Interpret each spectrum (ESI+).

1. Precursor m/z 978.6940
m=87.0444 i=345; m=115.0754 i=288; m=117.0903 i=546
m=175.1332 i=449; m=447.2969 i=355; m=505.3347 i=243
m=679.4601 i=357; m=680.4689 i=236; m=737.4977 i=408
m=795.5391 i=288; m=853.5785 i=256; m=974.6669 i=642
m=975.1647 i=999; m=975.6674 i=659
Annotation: Low-mass fragments fit 117.0903 C6H13O2+, 115.0754 C6H11O2+. No confident formula. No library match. RT = 600 s

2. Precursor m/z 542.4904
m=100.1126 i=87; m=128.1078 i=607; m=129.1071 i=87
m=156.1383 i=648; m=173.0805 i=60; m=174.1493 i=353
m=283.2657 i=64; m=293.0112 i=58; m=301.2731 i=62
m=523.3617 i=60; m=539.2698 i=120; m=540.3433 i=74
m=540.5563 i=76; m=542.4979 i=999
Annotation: Low-mass fragments fit 173.0805 C8H13O4+, 156.1383 C9H18NO+. No confident formula. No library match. RT = 603 s

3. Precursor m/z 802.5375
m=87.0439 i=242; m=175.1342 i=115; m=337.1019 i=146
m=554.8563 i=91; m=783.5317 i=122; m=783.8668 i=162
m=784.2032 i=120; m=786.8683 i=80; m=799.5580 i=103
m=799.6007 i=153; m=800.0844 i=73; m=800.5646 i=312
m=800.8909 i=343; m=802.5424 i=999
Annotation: Low-mass fragments fit 87.0439 C4H7O2+. No confident formula. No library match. RT = 603 s

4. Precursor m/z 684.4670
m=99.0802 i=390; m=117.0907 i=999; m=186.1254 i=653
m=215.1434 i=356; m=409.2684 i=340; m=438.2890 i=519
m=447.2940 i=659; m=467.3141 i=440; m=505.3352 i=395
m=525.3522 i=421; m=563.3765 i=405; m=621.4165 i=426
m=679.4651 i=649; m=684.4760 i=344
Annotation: Low-mass fragments fit 117.0907 C6H13O2+, 99.0802 C6H11O+. No confident formula. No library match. RT = 612 s

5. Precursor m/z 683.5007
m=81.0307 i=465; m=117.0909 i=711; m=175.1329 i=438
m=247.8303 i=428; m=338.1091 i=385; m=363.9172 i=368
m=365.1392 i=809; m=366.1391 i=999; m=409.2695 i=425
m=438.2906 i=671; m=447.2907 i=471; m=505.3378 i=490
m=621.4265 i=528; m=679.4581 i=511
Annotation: Low-mass fragments fit 117.0909 C6H13O2+. No confident formula. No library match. RT = 612 s

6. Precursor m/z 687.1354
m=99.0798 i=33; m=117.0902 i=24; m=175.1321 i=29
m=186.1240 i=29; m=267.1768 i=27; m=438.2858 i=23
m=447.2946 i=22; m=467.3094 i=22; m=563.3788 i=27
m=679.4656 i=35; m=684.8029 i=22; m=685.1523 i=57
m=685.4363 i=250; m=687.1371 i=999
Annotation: Low-mass fragments fit 99.0798 C6H11O+. No confident formula. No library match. RT = 614 s

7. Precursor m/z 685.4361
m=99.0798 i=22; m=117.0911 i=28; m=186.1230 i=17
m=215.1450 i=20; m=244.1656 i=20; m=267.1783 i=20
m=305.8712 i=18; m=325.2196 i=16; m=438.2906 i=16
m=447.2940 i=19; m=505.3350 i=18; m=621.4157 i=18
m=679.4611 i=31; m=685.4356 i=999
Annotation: Ion formula probably C42H63NaO4P+. This ion alone may not settle the call. RT = 617 s

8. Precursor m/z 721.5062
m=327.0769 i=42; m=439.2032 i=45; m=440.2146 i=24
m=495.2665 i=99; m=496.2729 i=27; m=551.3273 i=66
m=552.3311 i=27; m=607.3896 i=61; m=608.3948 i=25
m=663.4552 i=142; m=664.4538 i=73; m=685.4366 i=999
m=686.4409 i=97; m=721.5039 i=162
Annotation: Ion formula probably C44H70N2O4P+. This ion alone may not settle the call. Much of the strong signal is not assigned to this ion. RT = 617 s

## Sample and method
Organism or sample type: Homo sapiens
MS platform: maXis
Material: feces
Project: Danone fermentation study
Keywords: fecal, fermentation, fermented foods
Repository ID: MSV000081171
